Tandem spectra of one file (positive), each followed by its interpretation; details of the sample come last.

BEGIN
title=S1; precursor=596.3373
m=107.0851 h=4 "C8H11+"
m=109.0999 h=6
m=123.1173 h=5 "C9H15+"
m=130.0510 h=19
m=131.0586 h=5
m=135.1209 h=5
m=145.0595 h=7
m=149.0388 h=7
m=149.1317 h=7 "C11H17+"
m=160.0040 h=9
m=177.0323 h=100
m=178.0141 h=14
m=178.0379 h=9
m=179.0235 h=6
m=185.0345 h=4
m=195.0418 h=13
m=199.0685 h=4
m=203.0478 h=4
m=231.0447 h=18
m=249.0525 h=6
m=288.0660 h=16 "C18H10NO3+"
m=289.0600 h=5 "C17H9N2O3+"
m=306.0758 h=15
m=437.1966 h=9
m=560.2535 h=10
m=578.2562 h=4
m=579.2596 h=5
m=593.3915 h=7
END
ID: Likely formula C30H49N3O7S ([M+H]+, ion C30H50N3O7S+). Elutes at 322 s.
Structure candidates for C30H49N3O7S [M+H]+, most likely first: CC(C)=CCCC(C)=CCCC(C)=CCCC(C)=CCS(=O)CC(NC(=O)CCC(N)C(=O)O)C(=O)NCC(=O)O (in silico), p=0.21 | none of these, p=0.79

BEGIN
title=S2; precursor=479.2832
m=107.0874 h=10
m=109.1020 h=10 "C8H13+"
m=133.0982 h=8
m=145.1021 h=15
m=147.1175 h=9 "C11H15+"
m=159.1163 h=20 "C12H15+"
m=161.1307 h=14
m=171.1183 h=14
m=173.1317 h=14 "C13H17+"
m=185.1338 h=9
m=187.1489 h=11
m=199.1488 h=21
m=201.1643 h=8 "C15H21+"
m=213.1628 h=25 "C16H21+"
m=215.1823 h=10 "C13H27S+"
m=227.1819 h=15 "C14H27S+"
m=228.1826 h=11
m=239.1770 h=8
m=241.1967 h=8
m=253.1959 h=17 "C19H25+"
m=255.2122 h=28
m=281.2313 h=9
m=303.2316 h=8 "C20H31O2+"
m=363.3064 h=9 "C24H43S+"
m=381.3178 h=13
m=382.3202 h=11
m=399.3264 h=100 "C27H43O2+"
m=400.3279 h=19
END
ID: Tentative composition C27H43O5S+. This ion alone may not settle the call. Elutes at 281 s.

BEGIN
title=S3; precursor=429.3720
m=109.1037 h=5
m=135.0809 h=3
m=137.0932 h=4
m=139.0741 h=4
m=149.0945 h=11
m=163.1107 h=25 "C11H15O+"
m=165.0912 h=100 "C10H13O2+"
m=166.0935 h=11
m=173.1326 h=3
m=175.1104 h=7
m=177.0918 h=17
m=177.1247 h=6
m=178.0967 h=3
m=179.1090 h=6
m=187.1120 h=5 "C13H15O+"
m=189.1291 h=4
m=191.1067 h=21 "C12H15O2+"
m=193.1196 h=3
m=201.1272 h=4
m=203.1382 h=4
m=205.1203 h=25
m=215.1448 h=5
m=219.1381 h=11 "C14H19O2+"
m=233.1558 h=3
m=247.1655 h=4
m=261.1808 h=3
m=275.2026 h=4
m=429.3708 h=15 "precursor"
END
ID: Tentative composition C29H49O2+. This scan alone may not settle the call. Elutes at 527 s.
Structure candidates for C29H48O2 [M+H]+, most likely first: Cc1c(C)c2c(c(C)c1O)CCC(C)(C=CCC(C)CCCC(C)CCCC(C)C)O2, p=0.11 | none of these, p=0.89

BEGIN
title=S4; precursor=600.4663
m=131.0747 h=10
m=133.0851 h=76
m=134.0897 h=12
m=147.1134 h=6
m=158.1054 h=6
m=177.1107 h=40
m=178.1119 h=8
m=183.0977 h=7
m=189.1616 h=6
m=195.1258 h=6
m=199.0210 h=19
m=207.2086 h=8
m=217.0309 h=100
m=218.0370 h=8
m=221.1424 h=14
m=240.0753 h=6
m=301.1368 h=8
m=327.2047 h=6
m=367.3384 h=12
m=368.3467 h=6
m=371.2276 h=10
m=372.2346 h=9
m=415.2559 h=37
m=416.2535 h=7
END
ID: Ion formula C30H66NO10+; adduct and structure open. This scan alone may not settle the call. Elutes at 388 s.

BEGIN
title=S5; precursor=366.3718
m=102.0910 h=3
m=135.1231 h=1
m=149.1301 h=1
m=284.2937 h=100 "C18H38NO+"
m=285.2983 h=16
m=286.2983 h=2
m=366.3716 h=27 "precursor"
END
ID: Likely N-cyclohexyloctadecanamide, CCCCCCCCCCCCCCCCCC(=O)NC1CCCCC1 or a close isomer (C24H47NO, [M+H]+). Elutes at 513 s.
Structure candidates for C24H47NO [M+H]+, most likely first: N-cyclohexyloctadecanamide, CCCCCCCCCCCCCCCCCC(=O)NC1CCCCC1, p=0.78 | none of these, p=0.22

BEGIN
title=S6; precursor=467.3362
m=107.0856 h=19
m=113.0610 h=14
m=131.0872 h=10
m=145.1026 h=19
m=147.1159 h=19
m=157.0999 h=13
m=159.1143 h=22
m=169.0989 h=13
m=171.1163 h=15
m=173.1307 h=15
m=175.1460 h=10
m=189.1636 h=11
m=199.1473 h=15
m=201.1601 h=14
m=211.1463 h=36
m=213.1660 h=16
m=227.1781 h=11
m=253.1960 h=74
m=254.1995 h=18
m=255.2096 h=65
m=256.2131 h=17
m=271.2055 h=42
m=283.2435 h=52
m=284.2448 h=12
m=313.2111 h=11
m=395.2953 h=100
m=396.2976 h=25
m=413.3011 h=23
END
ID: Tentative composition C27H47O6+. This ion alone may not settle the call. Elutes at 296 s.

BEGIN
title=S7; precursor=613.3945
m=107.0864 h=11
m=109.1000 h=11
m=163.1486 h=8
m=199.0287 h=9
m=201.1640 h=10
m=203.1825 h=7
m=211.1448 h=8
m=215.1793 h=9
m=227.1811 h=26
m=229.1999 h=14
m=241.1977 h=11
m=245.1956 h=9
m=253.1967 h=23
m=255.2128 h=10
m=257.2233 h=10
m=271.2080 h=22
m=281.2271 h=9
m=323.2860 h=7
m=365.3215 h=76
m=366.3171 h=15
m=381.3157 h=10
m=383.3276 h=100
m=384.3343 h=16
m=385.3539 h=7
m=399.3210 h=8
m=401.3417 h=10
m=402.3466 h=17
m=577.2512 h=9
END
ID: Ion formula C33H57O10+; adduct and structure open. This scan alone may not settle the call. Elutes at 305 s.

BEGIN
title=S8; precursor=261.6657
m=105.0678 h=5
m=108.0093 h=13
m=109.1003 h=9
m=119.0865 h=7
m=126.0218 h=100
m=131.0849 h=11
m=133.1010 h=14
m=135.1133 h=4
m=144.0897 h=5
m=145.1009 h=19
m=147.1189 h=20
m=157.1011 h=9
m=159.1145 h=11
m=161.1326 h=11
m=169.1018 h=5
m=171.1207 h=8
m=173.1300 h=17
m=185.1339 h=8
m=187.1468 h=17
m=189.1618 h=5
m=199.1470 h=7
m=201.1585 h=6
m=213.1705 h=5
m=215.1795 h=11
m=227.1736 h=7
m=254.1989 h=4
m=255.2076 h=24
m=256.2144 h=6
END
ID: Unassigned. Elutes at 285 s.

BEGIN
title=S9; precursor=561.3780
m=95.0848 h=9 "C7H11+"
m=113.0235 h=8 "C5H5O3+"
m=133.0996 h=16
m=135.1173 h=16 "C10H15+"
m=141.0184 h=100 "C6H5O4+"
m=147.1171 h=23 "C11H15+"
m=149.1318 h=23 "C11H17+"
m=159.0294 h=26 "C6H7O5+"
m=161.1331 h=34 "C12H17+"
m=163.1489 h=12 "C12H19+"
m=175.1480 h=18 "C13H19+"
m=187.1466 h=8
m=189.1625 h=19
m=201.1641 h=18 "C15H21+"
m=203.1792 h=28 "C15H23+"
m=215.1813 h=36
m=217.1961 h=9
m=229.1988 h=9
m=235.2111 h=9
m=243.2132 h=16
m=255.2148 h=10
m=257.2256 h=40 "C19H29+"
m=303.2684 h=9 "C21H35O+"
m=367.3316 h=8
m=383.3341 h=9
m=385.3474 h=83 "C27H45O+"
m=386.3490 h=24
m=561.3774 h=37 "precursor"
END
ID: Tentative composition C33H53O7+. Elutes at 356 s.

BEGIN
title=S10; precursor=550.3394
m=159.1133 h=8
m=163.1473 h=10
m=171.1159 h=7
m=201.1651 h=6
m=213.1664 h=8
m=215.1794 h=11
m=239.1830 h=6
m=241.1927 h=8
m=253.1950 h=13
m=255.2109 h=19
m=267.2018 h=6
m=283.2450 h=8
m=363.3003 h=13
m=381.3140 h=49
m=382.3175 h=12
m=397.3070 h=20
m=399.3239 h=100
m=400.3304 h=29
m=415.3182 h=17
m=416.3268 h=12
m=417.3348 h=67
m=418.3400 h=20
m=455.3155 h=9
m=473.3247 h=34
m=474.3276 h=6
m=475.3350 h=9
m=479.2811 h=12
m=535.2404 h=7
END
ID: Tentative composition C27H52NO8S+. This spectrum alone may not be enough to confirm it. Elutes at 283 s.

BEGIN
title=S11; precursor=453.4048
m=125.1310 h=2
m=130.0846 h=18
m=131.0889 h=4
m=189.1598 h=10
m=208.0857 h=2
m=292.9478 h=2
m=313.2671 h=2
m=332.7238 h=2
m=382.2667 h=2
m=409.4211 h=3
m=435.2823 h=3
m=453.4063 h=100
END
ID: Likely formula C27H52N2O3 ([M+H]+, ion C27H53N2O3+). Elutes at 350 s.

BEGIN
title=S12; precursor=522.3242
m=121.1005 h=20 "C9H13+"
m=123.1169 h=16 "C9H15+"
m=126.0222 h=47 "C2H8NO3S+"
m=145.0998 h=43
m=147.1167 h=17 "C11H15+"
m=149.1362 h=13
m=157.0988 h=22
m=159.1159 h=56 "C12H15+"
m=173.1334 h=27
m=187.1478 h=16 "C14H19+"
m=197.1329 h=13 "C15H17+"
m=199.1466 h=34
m=213.1630 h=24 "C16H21+"
m=215.1762 h=16
m=225.1618 h=15
m=227.1808 h=43
m=241.1948 h=17 "C18H25+"
m=250.1097 h=49 "C10H20NO4S+"
m=253.1937 h=62 "C19H25+"
m=255.2120 h=14
m=269.1911 h=13
m=281.2238 h=17
m=285.2255 h=19 "C17H33OS+"
m=379.3009 h=57 "C24H43OS+"
m=380.3000 h=29
m=410.2417 h=15
m=504.3152 h=100 "C29H46NO4S+"
m=505.3160 h=40
END
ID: Likely formula C29H51NO7S ([M+H-2H2O]+, ion C29H48NO5S+). Class: Steroids and steroid derivatives. Elutes at 289 s.
Structure candidates for C29H51NO7S [M+H-2H2O]+, most likely first: CC(CCCC(C)C1CCC2C3C(O)CC4CC(O)CCC4(C)C3CC(O)C12C)C(=O)NCCS(=O)(=O)O, p=0.45 | none of these, p=0.55

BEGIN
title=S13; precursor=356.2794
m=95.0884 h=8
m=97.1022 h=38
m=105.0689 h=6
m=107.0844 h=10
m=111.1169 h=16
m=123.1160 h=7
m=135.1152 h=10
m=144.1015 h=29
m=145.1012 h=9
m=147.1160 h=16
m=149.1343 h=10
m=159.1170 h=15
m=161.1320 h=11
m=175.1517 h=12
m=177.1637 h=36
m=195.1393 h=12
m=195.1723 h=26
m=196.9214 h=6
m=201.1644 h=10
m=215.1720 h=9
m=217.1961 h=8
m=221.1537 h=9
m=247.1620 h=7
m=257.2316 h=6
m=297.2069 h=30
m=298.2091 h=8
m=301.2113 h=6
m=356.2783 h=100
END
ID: Likely formula C20H37NO4 ([M+H]+, ion C20H38NO4+). Elutes at 303 s.

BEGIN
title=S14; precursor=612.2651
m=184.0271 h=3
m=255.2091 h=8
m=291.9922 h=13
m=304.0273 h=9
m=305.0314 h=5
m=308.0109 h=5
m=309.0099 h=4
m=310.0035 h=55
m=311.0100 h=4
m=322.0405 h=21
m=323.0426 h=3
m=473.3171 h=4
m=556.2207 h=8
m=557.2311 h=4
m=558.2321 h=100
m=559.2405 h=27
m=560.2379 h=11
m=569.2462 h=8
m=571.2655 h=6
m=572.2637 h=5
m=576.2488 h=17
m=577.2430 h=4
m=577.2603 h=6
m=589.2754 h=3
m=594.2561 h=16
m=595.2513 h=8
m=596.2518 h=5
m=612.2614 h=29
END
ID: Formula candidates: C33H37F3N3O5+ (81% of fragment height); C34H41F2NO5P+ (82% of fragment height). Neutral losses: H2O to 594.2561, 3 H2O to 558.2321. Elutes at 286 s.

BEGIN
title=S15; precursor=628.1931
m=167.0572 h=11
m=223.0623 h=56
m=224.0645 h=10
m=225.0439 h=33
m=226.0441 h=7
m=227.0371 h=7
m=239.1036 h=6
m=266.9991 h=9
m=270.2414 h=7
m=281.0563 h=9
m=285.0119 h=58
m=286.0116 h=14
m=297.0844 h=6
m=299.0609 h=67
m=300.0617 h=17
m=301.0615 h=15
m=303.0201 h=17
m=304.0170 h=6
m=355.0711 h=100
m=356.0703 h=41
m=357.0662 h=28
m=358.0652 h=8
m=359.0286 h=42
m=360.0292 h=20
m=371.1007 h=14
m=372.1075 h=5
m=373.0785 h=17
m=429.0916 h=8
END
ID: Likely siloxane background ion. Elutes at 486 s.

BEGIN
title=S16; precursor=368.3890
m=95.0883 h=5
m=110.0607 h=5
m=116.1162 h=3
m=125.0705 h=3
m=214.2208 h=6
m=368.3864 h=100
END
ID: Tentative composition C24H50NO+. Elutes at 559 s.

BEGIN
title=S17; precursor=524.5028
m=121.1005 h=1
m=242.2508 h=5
m=252.2671 h=7 "C17H34N+"
m=253.2719 h=3
m=264.2678 h=100 "C18H34N+"
m=265.2725 h=15
m=266.2758 h=3
m=278.2848 h=10 "C19H36N+"
m=279.2895 h=3
m=282.2764 h=10
m=283.2820 h=2
m=296.2933 h=2
m=488.4842 h=1
m=522.5955 h=5
END
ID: Tentatively the lipid Cer 33:1;O2 (C33H65NO3, [M+H]+). Elutes at 543 s.

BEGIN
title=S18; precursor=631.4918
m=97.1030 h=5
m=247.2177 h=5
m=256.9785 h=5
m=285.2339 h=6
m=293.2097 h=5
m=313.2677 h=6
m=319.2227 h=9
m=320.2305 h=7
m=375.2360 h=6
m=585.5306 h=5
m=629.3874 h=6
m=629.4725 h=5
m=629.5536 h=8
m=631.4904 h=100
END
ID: Tentative composition C39H67O6+. This spectrum alone may not be enough to confirm it. Elutes at 553 s.

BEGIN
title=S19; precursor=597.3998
m=123.1199 h=10
m=135.1161 h=10 "C10H15+"
m=141.0175 h=53 "C6H5O4+"
m=142.0209 h=11
m=161.1317 h=10 "C12H17+"
m=175.1445 h=10
m=177.0366 h=10
m=187.1490 h=9
m=201.1678 h=11
m=203.1807 h=15
m=213.1628 h=13 "C16H21+"
m=215.1799 h=30 "C16H23+"
m=227.1807 h=10
m=229.1972 h=16
m=230.1952 h=11
m=241.1953 h=13 "C18H25+"
m=253.2053 h=10
m=254.1994 h=13
m=255.2099 h=46 "C19H27+"
m=256.2165 h=18
m=257.2250 h=13 "C19H29+"
m=271.2395 h=11
m=283.2398 h=13
m=365.3162 h=10
m=367.3358 h=100 "C27H43+"
m=368.3383 h=46
m=385.3493 h=32
m=386.3497 h=11
END
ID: Tentative composition C33H57O9+. This spectrum alone may not be enough to confirm it. Elutes at 340 s.

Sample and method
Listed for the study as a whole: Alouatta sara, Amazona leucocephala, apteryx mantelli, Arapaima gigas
MS platform: maXis
Method: Kinetex Polar C18, qTOF maXis, positive mode
Extract: methanol, 6x diluted
Study: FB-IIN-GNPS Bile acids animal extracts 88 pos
Keywords: bile acids, animal extract
